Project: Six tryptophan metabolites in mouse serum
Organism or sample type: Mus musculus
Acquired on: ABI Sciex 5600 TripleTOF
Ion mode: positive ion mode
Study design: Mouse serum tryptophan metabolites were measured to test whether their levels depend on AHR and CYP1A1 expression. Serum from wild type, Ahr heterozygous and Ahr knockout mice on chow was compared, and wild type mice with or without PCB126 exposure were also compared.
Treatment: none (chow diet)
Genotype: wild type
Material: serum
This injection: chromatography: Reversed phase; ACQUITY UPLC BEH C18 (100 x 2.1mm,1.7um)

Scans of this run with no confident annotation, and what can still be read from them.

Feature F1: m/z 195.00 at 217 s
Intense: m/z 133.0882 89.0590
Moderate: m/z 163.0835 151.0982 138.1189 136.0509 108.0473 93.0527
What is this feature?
Reads as inorganic or metal-containing ion. A better scan would help confirm this. (p = 0.78)

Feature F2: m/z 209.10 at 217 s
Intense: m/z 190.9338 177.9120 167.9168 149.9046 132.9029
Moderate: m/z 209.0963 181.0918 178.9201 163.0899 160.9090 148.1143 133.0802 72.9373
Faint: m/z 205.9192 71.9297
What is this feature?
Reads as inorganic or metal-containing ion. (p = 0.80) The spectrum may be mixed.

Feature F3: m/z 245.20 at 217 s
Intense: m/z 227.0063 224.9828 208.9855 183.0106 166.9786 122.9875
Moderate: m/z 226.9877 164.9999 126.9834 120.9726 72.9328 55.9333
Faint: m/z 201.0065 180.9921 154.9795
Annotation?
Reads as inorganic or metal-containing ion. A better scan would help confirm this. (p = 0.78)
